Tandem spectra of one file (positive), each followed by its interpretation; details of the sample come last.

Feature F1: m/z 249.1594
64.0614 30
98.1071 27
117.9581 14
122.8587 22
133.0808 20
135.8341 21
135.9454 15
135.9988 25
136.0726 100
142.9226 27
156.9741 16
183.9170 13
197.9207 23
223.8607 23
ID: The ion is C12H22N2NaO2+. This scan alone may not settle the call. Much of the strong signal is not assigned to this ion. RT = 2.6 min

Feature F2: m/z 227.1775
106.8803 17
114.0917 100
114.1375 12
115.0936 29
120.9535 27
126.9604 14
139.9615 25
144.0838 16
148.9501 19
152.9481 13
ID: The ion is C12H23N2O2+. This scan alone may not settle the call. Much of the strong signal is not assigned to this ion. RT = 2.6 min

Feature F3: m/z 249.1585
136.0716 100 C6H11NNaO+
137.0761 12
170.0374 8
203.0750 12
ID: The ion is C12H22N2NaO2+. This scan alone may not settle the call. Confidence 0.91. RT = 2.6 min

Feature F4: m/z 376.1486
87.1027 21
102.0895 26 C5H12NO+
123.0226 69
124.0240 16
164.0466 21 C6H11ClNO2+
165.0726 100
166.0779 30
186.1695 26
197.0536 19 C11H11ClF+
211.0682 24 C12H13ClF+
232.8621 20
296.8666 17
331.2142 20
359.1301 21
ID: [M+H]+ of C21H23ClFNO2; best candidate, uncertain: Haloperidol, O=C(CCCN1CCC(O)(c2ccc(Cl)cc2)CC1)c1ccc(F)cc1. Class: Organooxygen compounds. Confidence 0.56. RT = 2.9 min.
Possible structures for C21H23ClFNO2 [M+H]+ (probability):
  Haloperidol, O=C(CCCN1CCC(O)(c2ccc(Cl)cc2)CC1)c1ccc(F)cc1, p=56%
  O=C(CCCN1CCC(O)(c2ccc(Cl)cc2)CC1)c1ccccc1F, p=17%
  none of these, p=27%

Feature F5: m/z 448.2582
98.0579 26
136.0780 100
141.0988 19
147.0518 20
147.0760 27 C5H11N2O3+
171.1075 33
183.1507 77 C10H19N2O+
184.1557 22
211.1428 75 C11H19N2O2+
233.7835 23
234.1291 20 C17H16N+
259.8844 21
261.1263 33 C19H17O+
285.1966 54 C18H25N2O+
ID: Ion formula probably C22H34N5O5+. Confidence 0.65. RT = 3.0 min

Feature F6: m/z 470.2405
177.0694 33 C14H9+
181.8955 34
188.0344 35 C10H6NO3+
254.3219 34
262.1480 30
264.1290 77
305.1578 87
307.1759 100
308.1764 99 C19H22N3O+
335.1780 42
336.1625 30
363.1898 73
364.1863 60
369.1911 36
ID: Ion C22H33N5NaO5+, likely [M+Na]+ of C22H33N5O5; structure open. Class: Polypeptides. This ion alone may not settle the call. Confidence 0.89. RT = 3.0 min

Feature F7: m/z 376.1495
81.9360 15
84.0574 18
84.9870 20
95.0248 16 C3H8ClO+
95.0830 16
107.8910 18
123.0253 83 C7H4FO+
136.0731 16
136.9242 19
165.0708 100
194.0617 16
249.9732 16
285.1796 22
333.2459 16
ID: [M+H]+ of C21H23ClFNO2; best candidate, uncertain: Haloperidol, O=C(CCCN1CCC(O)(c2ccc(Cl)cc2)CC1)c1ccc(F)cc1. Class: Organooxygen compounds. Confidence 0.61. RT = 3.0 min.
Possible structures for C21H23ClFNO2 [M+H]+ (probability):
  Haloperidol, O=C(CCCN1CCC(O)(c2ccc(Cl)cc2)CC1)c1ccc(F)cc1, p=61%
  O=C(CCCN1CCC(O)(c2ccc(Cl)cc2)CC1)c1ccccc1F, p=4%
  none of these, p=35%

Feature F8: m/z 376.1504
71.9395 14
122.9889 17
123.0253 62 C7H4FO+ from *C(=O)c1ccc(F)cc1
124.0292 12
165.0710 100
166.0780 15 C7H14ClFN+
167.0788 14
178.0931 15
206.0994 30
249.8850 15
261.9095 16
313.1994 14
360.1341 13
374.1523 14
ID: Likely Haloperidol, O=C(CCCN1CCC(O)(c2ccc(Cl)cc2)CC1)c1ccc(F)cc1 (C21H23ClFNO2, [M+H]+). Class: Organooxygen compounds. Confidence 0.84. RT = 3.1 min.
Possible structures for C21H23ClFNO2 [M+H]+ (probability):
  Haloperidol, O=C(CCCN1CCC(O)(c2ccc(Cl)cc2)CC1)c1ccc(F)cc1, p=84%
  O=C(CCCN1CCC(O)(c2ccc(Cl)cc2)CC1)c1ccccc1F, p=9%
  none of these, p=7%

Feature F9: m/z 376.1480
76.0689 13
95.0286 16 C6H4F+
95.1159 14
123.0248 100 C7H4FO+
124.0262 11
135.0580 11 C6H12ClO+
165.0695 78
166.0723 12
173.9263 13
194.0670 13
201.0860 16
216.1294 15
245.0227 16
359.1299 13
ID: [M+H]+ of C21H23ClFNO2; best candidate, uncertain: Haloperidol, O=C(CCCN1CCC(O)(c2ccc(Cl)cc2)CC1)c1ccc(F)cc1. Class: Organooxygen compounds. Confidence 0.61. RT = 3.1 min.
Possible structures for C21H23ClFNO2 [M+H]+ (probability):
  Haloperidol, O=C(CCCN1CCC(O)(c2ccc(Cl)cc2)CC1)c1ccc(F)cc1, p=61%
  O=C(CCCN1CCC(O)(c2ccc(Cl)cc2)CC1)c1ccccc1F, p=7%
  none of these, p=32%

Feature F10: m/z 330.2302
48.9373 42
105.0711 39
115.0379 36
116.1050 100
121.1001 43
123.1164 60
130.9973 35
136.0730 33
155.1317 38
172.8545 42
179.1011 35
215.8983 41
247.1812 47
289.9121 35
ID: The ion is C17H32NO5+. This scan alone may not settle the call. RT = 3.1 min

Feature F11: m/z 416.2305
91.0339 14
99.0457 24
115.0355 12
123.1181 31 C9H15+
159.0645 44 C7H11O4+
166.9656 12
176.0934 14
185.1309 14 C14H17+
210.9960 11
216.1221 100 C10H18NO4+
217.1306 18
242.1438 12
305.9019 11
313.2170 17
ID: Ion C20H34NO8+, likely [M+H]+ of C20H33NO8; structure open. This scan alone may not settle the call. Confidence 0.89. RT = 3.2 min.
Possible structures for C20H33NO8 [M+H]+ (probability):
  COC(=O)CCC(=O)OCCN1C(C)(C)CC(OC(=O)CCC(=O)O)CC1(C)C (in silico), p=14%
  none of these, p=86%

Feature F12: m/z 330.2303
63.0270 6
95.0841 6 C7H11+
100.8765 7
102.0231 6
115.0384 22 C5H7O3+
115.8706 7
116.1074 100 C6H14NO+
117.1101 10
123.1166 28 C9H15+
142.1234 10 C8H16NO+
156.1299 7
268.8316 6
287.1434 6
291.8607 6
ID: Ion C17H32NO5+, likely [M+H]+ of C17H31NO5; structure open. Class: Fatty Acyls. This scan alone may not settle the call. Confidence 0.83. RT = 3.2 min.
Possible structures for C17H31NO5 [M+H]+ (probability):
  COCCN1C(C)(C)CC(OC(=O)CCCC(=O)O)CC1(C)C (in silico), p=7%
  COCCN1C(C)(C)CC(OC(=O)CCC(=O)OC)CC1(C)C (in silico), p=5%
  none of these, p=88%

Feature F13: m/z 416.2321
47.9028 21
96.0929 20
99.0448 34 C5H7O2+
101.0224 25 C4H5O3+
115.0387 43 C5H7O3+
123.1180 35 C9H15+
124.0418 19
159.0633 79 C7H11O4+
160.0726 19
202.1106 28
216.1219 100 C10H18NO4+
218.1326 34
228.1273 17
295.1819 21
ID: Ion C20H34NO8+, likely [M+H]+ of C20H33NO8; structure open. This scan alone may not settle the call. Confidence 0.90. RT = 3.2 min.
Possible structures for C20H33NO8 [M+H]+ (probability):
  COC(=O)CCC(=O)OCCN1C(C)(C)CC(OC(=O)CCC(=O)O)CC1(C)C (in silico), p=14%
  none of these, p=86%

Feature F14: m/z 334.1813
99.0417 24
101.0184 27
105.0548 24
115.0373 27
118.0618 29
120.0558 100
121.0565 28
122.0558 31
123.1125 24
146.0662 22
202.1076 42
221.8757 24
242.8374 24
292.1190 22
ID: Ion formula probably C20H25NNaO2+. This ion alone may not settle the call. Much of the strong signal is not assigned to this ion. RT = 3.2 min

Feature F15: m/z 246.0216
47.9579 9
92.9697 11
111.0562 8 C5H7N2O+
120.9534 8
122.9997 27 C7H4Cl+
125.0012 9
140.1381 9
141.0277 10
158.9762 100 C7H5Cl2+ loss of C2H5N3O
159.9782 9
160.9735 77
170.0945 9
186.1152 11
203.9960 8 C8H8Cl2NO+ loss of CH2N2
ID: [M+H]+ of C9H9Cl2N3O; best candidate, uncertain: Guanfacine, NC(N)=NC(=O)Cc1c(Cl)cccc1Cl. Confidence 0.61. RT = 3.3 min.
Possible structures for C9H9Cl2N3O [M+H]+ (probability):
  Guanfacine, NC(N)=NC(=O)Cc1c(Cl)cccc1Cl, p=61%
  none of these, p=39%

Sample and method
Acquired on: maXis
Run type: standard
Extract: methanol
Dose: 10 µM
Study: NIH Pharmacologically Active Library
Repository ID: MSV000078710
